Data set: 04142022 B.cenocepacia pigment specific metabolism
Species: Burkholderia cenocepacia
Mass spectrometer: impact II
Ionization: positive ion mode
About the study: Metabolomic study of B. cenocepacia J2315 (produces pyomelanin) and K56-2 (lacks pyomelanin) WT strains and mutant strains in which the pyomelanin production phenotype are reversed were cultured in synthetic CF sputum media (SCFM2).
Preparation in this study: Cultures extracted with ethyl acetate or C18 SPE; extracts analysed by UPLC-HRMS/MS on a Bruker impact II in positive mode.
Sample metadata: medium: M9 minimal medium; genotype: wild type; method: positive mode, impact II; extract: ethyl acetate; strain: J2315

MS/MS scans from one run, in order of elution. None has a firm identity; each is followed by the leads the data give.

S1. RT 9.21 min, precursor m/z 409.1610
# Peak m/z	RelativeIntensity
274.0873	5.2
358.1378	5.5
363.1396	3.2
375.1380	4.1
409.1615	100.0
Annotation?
Composition C22H26NaO6+; not identified further. Another ion of the same compound would help confirm this.

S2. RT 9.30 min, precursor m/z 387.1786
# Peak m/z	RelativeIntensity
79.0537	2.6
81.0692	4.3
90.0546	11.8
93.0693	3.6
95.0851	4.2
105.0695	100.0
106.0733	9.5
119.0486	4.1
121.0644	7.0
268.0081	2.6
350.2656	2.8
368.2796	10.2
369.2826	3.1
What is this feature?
C22H27O6+; most likely C22H26O6 as [M+H]+. No structure assigned.
Assigned peaks: 121.0644: C8H9O+ | 119.0486: C8H7O+ | 105.0695: C8H9+ | 95.0851: C7H11+ | 81.0692: C6H9+
Structure candidates for C22H26O6 [M+H]+, most likely first: 0.51 Cc1ccc(C2OC3COC(c4ccc(C)cc4)OC3C(C(O)CO)O2)cc1 | 0.05 Cc1ccc(C2OCC(C3OC(c4ccc(C)cc4)OC3C(O)CO)O2)cc1 | 0.04 Cc1ccc(C2OCC(C(O)C(O)C3COC(c4ccc(C)cc4)O3)O2)cc1 | 0.40 other

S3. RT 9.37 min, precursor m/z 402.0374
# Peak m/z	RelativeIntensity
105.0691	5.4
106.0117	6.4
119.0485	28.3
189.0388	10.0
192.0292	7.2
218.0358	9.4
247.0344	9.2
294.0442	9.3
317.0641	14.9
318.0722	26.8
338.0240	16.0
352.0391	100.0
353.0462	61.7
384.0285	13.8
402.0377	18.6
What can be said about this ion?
By mass alone: 105.0691 C8H9+. Ranked ion formulas (unconfirmed): C17H12N3O7S+, score 0.37. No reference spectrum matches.

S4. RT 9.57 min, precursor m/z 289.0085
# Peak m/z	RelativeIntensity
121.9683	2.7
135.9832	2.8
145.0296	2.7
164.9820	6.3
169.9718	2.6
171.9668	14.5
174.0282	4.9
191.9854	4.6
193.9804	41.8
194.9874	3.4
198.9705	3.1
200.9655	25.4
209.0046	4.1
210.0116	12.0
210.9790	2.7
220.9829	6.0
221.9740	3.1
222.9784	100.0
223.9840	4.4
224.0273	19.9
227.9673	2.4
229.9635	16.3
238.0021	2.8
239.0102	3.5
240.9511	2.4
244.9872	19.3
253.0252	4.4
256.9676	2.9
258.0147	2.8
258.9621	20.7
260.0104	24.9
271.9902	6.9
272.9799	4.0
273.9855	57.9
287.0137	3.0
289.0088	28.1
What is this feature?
Likely inorganic or metal-containing ion.

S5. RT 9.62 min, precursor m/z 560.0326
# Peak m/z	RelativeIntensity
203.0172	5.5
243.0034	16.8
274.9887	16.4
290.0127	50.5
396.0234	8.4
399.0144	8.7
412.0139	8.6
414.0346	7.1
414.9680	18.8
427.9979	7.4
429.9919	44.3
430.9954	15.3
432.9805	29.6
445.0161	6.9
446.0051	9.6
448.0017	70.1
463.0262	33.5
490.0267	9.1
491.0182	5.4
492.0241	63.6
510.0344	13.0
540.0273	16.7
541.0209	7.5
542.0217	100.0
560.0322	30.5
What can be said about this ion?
Mass differences fit H2O to 542.0217, HF to 540.0273. Formula: undetermined. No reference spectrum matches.

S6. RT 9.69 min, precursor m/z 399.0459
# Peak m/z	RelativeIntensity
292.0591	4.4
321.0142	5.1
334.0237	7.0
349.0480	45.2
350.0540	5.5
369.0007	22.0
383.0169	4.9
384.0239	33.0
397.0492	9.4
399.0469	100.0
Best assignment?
Ranked ion formulas (unconfirmed): C21H12NaO7+, score 0.16. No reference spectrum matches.

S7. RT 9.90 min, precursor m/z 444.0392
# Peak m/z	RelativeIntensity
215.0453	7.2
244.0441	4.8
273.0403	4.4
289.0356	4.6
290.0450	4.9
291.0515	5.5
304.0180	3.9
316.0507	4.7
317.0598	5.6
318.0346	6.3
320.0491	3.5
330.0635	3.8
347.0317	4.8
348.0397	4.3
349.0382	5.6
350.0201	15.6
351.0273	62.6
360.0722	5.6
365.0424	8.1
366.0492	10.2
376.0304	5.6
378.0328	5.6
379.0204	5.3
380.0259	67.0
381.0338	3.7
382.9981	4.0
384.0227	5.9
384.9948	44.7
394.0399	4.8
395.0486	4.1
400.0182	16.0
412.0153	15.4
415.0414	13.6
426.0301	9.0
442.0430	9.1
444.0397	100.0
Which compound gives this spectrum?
Mass differences fit H2O to 426.0301. Formula: undetermined. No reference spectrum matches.

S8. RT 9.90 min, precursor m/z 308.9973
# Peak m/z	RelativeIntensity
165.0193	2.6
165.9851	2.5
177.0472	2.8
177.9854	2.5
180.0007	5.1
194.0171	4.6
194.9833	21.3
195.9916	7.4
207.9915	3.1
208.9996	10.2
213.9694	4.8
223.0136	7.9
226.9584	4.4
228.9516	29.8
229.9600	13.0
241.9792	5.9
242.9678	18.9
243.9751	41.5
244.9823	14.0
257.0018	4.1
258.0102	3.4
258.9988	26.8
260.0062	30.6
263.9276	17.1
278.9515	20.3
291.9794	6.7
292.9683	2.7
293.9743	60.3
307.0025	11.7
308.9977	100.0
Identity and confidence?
Likely inorganic or metal-containing ion.

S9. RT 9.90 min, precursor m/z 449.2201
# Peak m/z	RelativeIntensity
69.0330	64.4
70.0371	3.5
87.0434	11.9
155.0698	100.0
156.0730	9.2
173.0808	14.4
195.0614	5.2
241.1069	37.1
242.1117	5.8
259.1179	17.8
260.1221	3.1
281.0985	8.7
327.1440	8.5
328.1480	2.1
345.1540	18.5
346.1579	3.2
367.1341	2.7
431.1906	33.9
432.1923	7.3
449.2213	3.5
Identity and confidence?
C20H34NO10+; most likely C20H30O10 as [M+NH4]+. No structure assigned. Class: Carboxylic acids and derivatives. What was isolated is the M+1 isotope of that ion.

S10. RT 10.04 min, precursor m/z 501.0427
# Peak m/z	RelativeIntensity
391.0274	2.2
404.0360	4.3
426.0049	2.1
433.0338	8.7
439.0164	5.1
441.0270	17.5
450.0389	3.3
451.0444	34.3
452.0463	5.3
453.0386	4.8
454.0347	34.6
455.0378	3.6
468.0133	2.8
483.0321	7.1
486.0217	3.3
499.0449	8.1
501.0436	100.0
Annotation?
Mass differences fit H2O to 483.0321, CH4S to 453.0386. Formula: undetermined. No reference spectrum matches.

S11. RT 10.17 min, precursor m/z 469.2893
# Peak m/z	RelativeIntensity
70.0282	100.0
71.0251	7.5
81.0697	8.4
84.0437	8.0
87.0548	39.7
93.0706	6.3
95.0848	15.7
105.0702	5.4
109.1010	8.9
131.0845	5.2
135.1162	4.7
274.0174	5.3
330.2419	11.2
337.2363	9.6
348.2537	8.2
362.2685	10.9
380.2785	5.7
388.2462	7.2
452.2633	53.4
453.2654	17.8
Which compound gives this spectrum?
Best ion formula, uncertain: C24H41N2O7+.
Assigned peaks: 452.2633: C24H38NO7+ (NH3 lost) | 388.2462: C23H34NO4+ (CH7NO3 lost) | 380.2785: C22H38NO4+ (C2H3NO3 lost) | 362.2685: C22H36NO3+ (C2H5NO4 lost) | 348.2537: C21H34NO3+ (C3H7NO4 lost) | 337.2363: C20H33O4+ (C4H8N2O3 lost) | 330.2419: C21H32NO2+ (C3H9NO5 lost) | 135.1162: C10H15+ | 131.0845: C10H11+ | 109.1010: C8H13+ | 105.0702: C8H9+ | 95.0848: C7H11+ | 93.0706: C7H9+ | 87.0548: C3H7N2O+ | 84.0437: C4H6NO+ | 81.0697: C6H9+ | 70.0282: C3H4NO+

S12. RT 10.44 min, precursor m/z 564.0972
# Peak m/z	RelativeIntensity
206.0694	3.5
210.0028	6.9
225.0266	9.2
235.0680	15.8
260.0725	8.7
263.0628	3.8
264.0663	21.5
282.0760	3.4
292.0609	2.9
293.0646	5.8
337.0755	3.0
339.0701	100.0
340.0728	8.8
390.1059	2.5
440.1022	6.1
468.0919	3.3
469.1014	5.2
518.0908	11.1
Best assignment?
Mass differences fit CH2O2 to 518.0908. Ranked ion formulas (unconfirmed): C16H28N3O15P2+, score 0.33. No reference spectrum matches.

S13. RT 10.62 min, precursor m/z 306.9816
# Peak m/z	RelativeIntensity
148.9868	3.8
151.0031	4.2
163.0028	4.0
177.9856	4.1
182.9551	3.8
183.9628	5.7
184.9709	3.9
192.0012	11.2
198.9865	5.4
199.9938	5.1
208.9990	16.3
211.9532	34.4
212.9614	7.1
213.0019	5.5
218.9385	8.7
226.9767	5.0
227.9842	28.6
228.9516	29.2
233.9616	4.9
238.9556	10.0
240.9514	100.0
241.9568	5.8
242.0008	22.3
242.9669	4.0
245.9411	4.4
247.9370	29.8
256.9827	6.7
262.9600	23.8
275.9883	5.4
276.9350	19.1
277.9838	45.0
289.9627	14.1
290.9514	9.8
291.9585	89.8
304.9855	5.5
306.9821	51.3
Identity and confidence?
Likely inorganic or metal-containing ion.

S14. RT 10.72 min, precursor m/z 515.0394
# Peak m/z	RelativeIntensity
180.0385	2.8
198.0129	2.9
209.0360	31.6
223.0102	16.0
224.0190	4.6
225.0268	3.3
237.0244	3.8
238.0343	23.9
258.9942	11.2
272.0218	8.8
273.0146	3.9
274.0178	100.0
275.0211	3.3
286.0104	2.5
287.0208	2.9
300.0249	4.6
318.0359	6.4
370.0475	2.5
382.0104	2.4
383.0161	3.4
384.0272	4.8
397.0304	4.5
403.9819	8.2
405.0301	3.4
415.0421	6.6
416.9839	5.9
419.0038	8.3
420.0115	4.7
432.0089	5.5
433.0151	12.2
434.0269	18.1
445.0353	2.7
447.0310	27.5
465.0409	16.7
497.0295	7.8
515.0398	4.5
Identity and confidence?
Ranked ion formulas (unconfirmed): C16H14F3N2O14+, score 0.09. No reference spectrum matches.

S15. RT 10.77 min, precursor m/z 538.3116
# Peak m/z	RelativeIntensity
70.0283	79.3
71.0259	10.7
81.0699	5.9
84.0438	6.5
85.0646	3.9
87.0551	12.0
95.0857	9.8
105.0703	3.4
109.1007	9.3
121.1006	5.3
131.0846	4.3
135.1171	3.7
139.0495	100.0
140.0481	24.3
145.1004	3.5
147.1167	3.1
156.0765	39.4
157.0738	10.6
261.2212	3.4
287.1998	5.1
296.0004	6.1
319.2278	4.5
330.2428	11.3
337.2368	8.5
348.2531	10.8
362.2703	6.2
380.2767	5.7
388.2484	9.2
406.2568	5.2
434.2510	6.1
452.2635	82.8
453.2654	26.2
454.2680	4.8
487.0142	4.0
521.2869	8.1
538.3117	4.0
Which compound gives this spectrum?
Ranked ion formulas (unconfirmed): C27H44N3O8+, score 0.60. If C27H44N3O8+: main product ions: 521.2869 C27H41N2O8+, 452.2635 C24H38NO7+, 406.2568 C23H36NO5+, 388.2484 C23H34NO4+, 348.2531 C21H34NO3+, 337.2368 C20H33O4+, 330.2428 C21H32NO2+, 319.2278 C20H31O3+, 287.1998 C19H27O2+, 156.0765 C6H10N3O2+, 140.0481 C10H6N+, 139.0495 C6H7N2O2+, 131.0846 C10H11+, 121.1006 C9H13+, 109.1007 C8H13+, 95.0857 C7H11+, 87.0551 C3H7N2O+, 84.0438 C4H6NO+, 81.0699 C6H9+, 70.0283 C3H4NO+. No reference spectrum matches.

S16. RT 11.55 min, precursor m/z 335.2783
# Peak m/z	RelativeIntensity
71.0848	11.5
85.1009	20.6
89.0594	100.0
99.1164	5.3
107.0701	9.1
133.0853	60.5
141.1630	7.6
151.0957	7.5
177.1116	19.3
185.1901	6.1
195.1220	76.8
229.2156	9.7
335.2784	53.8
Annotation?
Tentatively 2-[2-[2-(2-decoxyethoxy)ethoxy]ethoxy]ethanol, CCCCCCCCCCOCCOCCOCCOCCO or a related isomer (C18H38O5, [M+H]+). Class: Organooxygen compounds.
Assigned peaks: 335.2784: C18H39O5+ precursor | 229.2156: C14H29O2+ (C4H10O3 lost) | 195.1220: C8H19O5+ (C10H20 lost) | 185.1901: C12H25O+ (C6H14O4 lost) | 151.0957: C6H15O4+ (C12H24O lost) | 141.1630: C10H21+ (C8H18O5 lost) | 107.0701: C4H11O3+ | 99.1164: C7H15+ | 85.1009: C6H13+ | 71.0848: C5H11+
Structure candidates for C18H38O5 [M+H]+, most likely first: 0.56 2-[2-[2-(2-decoxyethoxy)ethoxy]ethoxy]ethanol, CCCCCCCCCCOCCOCCOCCOCCO | 0.06 2-[2-[2-[2-(3-methylnonoxy)ethoxy]ethoxy]ethoxy]ethanol, CCCCCCC(C)CCOCCOCCOCCOCCO | 0.03 2-[2-[2-[2-(2-methylnonoxy)ethoxy]ethoxy]ethoxy]ethanol, CCCCCCCC(C)COCCOCCOCCOCCO | 0.35 other
